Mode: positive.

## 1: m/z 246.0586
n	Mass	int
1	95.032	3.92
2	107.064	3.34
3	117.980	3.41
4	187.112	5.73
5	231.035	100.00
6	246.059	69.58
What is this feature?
Ion formula probably C13H12NO2S+. Another ion of the same compound would help confirm this. Observed at 336 s.
Peak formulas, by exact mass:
  231.035: C12H9NO2S+•
  246.059: C13H12NO2S+ precursor

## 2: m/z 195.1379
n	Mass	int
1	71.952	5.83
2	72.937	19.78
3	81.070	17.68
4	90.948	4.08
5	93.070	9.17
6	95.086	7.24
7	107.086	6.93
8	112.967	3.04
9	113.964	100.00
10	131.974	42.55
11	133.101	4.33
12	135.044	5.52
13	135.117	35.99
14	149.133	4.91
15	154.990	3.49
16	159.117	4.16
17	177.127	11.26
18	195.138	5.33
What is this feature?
Likely formula C12H18O2 ([M+H]+, ion C12H19O2+). Much of the strong signal is not assigned to this ion. Observed at 344 s.

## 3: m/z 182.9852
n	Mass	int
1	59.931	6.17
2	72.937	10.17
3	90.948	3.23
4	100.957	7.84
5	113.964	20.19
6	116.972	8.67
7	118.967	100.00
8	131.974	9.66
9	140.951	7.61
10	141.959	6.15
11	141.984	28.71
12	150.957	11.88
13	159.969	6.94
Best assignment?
Likely inorganic or metal-containing ion. Observed at 334 s.

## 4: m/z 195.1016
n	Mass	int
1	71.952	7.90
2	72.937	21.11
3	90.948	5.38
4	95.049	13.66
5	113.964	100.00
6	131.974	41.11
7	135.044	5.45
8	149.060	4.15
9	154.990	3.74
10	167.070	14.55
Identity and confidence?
Likely formula C11H14O3 ([M+H]+, ion C11H15O3+). Much of the strong signal is not assigned to this ion. Observed at 332 s.

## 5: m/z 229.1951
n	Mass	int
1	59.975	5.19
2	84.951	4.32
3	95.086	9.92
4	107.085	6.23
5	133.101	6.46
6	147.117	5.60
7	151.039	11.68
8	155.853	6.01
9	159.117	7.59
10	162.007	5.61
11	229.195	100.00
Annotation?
The ion is C17H25+. This scan alone may not settle the call. Observed at 347 s.
Peak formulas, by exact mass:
  95.086: C7H11+
  107.085: C8H11+
  133.101: C10H13+ (loss of C7H12)
  147.117: C11H15+ (loss of C6H10)
  159.117: C12H15+ (loss of C5H10)
  229.195: C17H25+ precursor
Possible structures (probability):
  0.05 CC1(CO)CCCC2(C)C3=C(C=CCC3)CCC12 as [M+H-H2O]+
  0.04 CC12CCCC(O)(C1)C1CC3(CCCC3)C1C(O)C2 as [M+H-2H2O]+
  0.03 Acetylcedrene, CC(=O)C1=C(C)C2CC3(C1)C(C)CCC3C2(C)C as [M+H-H2O]+
  0.88 other

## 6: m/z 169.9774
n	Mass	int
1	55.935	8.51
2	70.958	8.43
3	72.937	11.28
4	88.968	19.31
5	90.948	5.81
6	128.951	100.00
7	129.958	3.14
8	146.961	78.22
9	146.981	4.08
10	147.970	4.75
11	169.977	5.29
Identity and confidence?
Likely inorganic or metal-containing ion. Observed at 331 s.

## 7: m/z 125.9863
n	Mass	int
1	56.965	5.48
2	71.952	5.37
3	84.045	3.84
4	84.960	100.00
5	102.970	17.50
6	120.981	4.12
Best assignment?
Reads as calcium adduct ion (CaC3H4NO2+). Observed at 331 s.

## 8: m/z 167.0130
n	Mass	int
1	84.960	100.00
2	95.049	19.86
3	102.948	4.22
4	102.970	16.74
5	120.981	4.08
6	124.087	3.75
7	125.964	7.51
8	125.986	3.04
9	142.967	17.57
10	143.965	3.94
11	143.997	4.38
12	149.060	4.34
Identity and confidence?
Likely inorganic or metal-containing ion. Observed at 336 s.

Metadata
Source: Rattus
Acquired on: Q Exactive
Preparation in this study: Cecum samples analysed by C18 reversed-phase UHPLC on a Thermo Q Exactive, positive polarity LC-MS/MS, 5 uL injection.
Material: cecum
Method: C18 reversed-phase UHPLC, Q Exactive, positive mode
Study: SEED - Rat Cecum
Repository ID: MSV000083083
